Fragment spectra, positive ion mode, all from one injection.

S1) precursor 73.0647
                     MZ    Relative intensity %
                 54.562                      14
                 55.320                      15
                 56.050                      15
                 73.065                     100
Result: Composition C4H9O+; not identified further. This scan alone may not settle the call. tR 646 s.

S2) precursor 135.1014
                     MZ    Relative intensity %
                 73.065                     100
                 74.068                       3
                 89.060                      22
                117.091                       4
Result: Likely 2-(2-Ethoxyethoxy)ethanol, CCOCCOCCO (C6H14O3, [M+H]+). Class: Organooxygen compounds. Estimated probability 0.80. tR 646 s.
Fragment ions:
- 73.065 C4H9O+ from *CCOCC
- 89.060 C4H9O2+ (C2H6O lost)
Chance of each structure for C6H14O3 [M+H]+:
- 2-(2-Ethoxyethoxy)ethanol, CCOCCOCCO: 0.80
- other: 0.20

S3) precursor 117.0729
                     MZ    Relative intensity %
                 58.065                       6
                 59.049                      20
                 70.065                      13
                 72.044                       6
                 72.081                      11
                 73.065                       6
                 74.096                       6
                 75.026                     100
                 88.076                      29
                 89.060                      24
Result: Neutral losses: C3H6 to 75.026. tR 646 s.

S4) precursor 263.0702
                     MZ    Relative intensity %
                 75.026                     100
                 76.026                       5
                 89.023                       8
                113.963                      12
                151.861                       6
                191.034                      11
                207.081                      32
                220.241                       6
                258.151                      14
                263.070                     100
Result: Composition C17H11O3+; not identified further. This scan alone may not settle the call. tR 647 s.

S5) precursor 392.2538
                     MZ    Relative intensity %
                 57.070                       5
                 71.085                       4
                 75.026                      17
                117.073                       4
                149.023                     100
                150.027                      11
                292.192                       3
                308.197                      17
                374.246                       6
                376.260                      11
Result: Best ion formula, uncertain: C21H34N3O4+. Estimated probability 0.58. tR 647 s.
Fragment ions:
- 57.070 C4H9+
- 149.023 C8H5O3+
- 374.246 C21H32N3O3+ (H2O lost)

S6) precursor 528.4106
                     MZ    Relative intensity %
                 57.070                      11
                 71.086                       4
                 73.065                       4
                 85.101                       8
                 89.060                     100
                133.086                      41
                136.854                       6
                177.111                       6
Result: [M+NH4]+ of C26H54O9; a weak lead is CCCCCCCCCCOCCOCCOCCOCCOCCOCCOCCOCCO or something close to it. Class: Organooxygen compounds. Estimated probability 0.70. tR 648 s.
Fragment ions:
- 57.070 C4H9+
- 71.086 C5H11+
- 85.101 C6H13+
- 89.060 C4H9O2+
- 133.086 C6H13O3+
- 177.111 C8H17O4+
Chance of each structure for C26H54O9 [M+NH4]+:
- CCCCCCCCCCOCCOCCOCCOCCOCCOCCOCCOCCO: 0.70
- other: 0.30

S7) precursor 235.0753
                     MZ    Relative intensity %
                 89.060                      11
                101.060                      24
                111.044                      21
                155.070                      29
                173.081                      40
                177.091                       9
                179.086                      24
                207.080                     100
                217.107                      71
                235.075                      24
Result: Ion C16H11O2+, likely [M+H]+ of C16H10O2; structure open. tR 648 s.

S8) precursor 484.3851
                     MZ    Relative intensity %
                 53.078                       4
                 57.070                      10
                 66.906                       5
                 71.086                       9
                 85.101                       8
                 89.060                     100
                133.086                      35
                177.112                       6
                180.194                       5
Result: [M+NH4]+ of C24H50O8; a weak lead is CCCCCCCCCCOCCOCCOCCOCCOCCOCCOCCO or something close to it. Estimated probability 0.65. tR 648 s.
Fragment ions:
- 57.070 C4H9+
- 71.086 C5H11+
- 85.101 C6H13+
- 89.060 C4H9O2+
- 133.086 C6H13O3+
- 177.112 C8H17O4+
Chance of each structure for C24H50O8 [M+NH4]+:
- CCCCCCCCCCOCCOCCOCCOCCOCCOCCOCCO: 0.65
- other: 0.35

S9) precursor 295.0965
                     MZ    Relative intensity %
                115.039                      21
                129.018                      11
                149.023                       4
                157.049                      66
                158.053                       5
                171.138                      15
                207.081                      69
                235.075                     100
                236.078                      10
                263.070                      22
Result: Ion C18H15O4+, likely [M+H]+ of C18H14O4; structure open. Estimated probability 0.85. tR 648 s.
Fragment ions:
- 115.039 C5H7O3+
- 129.018 C5H5O4+
- 157.049 C7H9O4+
- 207.081 C15H11O+ (C3H4O3 lost)
- 235.075 C16H11O2+ (C2H4O2 lost)
- 263.070 C17H11O3+ (CH4O lost)
Chance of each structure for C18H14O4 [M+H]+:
- methyl 2-(1,3-dioxo-2-phenylinden-2-yl)acetate, COC(=O)CC1(c2ccccc2)C(=O)c2ccccc2C1=O: 0.17
- other: 0.83

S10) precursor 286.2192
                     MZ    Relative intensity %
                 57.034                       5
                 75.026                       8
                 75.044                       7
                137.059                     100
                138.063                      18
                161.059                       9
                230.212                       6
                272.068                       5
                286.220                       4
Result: Best ion formula, uncertain: C12H32NO6+. Another ion of the same compound would help confirm this. tR 649 s.

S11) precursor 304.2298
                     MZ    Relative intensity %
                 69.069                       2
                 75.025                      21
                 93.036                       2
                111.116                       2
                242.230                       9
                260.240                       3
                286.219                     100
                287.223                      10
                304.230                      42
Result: Neutral losses: H2O to 286.219. Formula candidates: C19H30NO2+ 0.77; C16H34NO2S+ 0.23. The first would be C19H29NO2 as [M+H]+. tR 649 s.

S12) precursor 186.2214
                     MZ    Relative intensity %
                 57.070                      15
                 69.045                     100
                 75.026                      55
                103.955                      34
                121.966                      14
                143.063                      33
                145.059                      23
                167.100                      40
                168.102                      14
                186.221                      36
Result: Best ion formula, uncertain: C12H28N+. This scan alone may not settle the call. Much of the strong signal is not assigned to this ion. tR 650 s.

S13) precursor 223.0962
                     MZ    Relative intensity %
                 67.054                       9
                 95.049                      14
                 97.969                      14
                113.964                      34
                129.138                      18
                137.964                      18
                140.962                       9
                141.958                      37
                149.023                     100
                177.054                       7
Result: Tentatively Diethyl phthalate, CCOC(=O)c1ccccc1C(=O)OCC (C12H14O4, [M+H]+). Much of the strong signal is not assigned to this ion. tR 650 s.

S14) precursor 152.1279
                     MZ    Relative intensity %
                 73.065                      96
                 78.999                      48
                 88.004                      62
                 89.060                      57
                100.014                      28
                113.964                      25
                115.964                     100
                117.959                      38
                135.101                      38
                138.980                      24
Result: Composition C6H18NO3+; not identified further. Much of the strong signal is not assigned to this ion. tR 651 s.

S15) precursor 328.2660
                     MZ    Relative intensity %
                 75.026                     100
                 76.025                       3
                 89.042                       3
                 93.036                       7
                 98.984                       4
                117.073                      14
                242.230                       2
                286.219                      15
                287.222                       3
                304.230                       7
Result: Neutral losses: C3H6 to 286.219. Formula candidates: C19H38NOS+ 0.13. tR 653 s.

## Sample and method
Listed for the study as a whole: Bacteria, Fungi
Instrument: Q Exactive Plus
Study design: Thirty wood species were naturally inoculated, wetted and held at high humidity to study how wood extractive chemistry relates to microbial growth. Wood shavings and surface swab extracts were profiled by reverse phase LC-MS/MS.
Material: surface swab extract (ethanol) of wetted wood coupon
Extract: ethanol swab extract
Method: reverse phase LC-MS/MS, Q Exactive Plus
Title: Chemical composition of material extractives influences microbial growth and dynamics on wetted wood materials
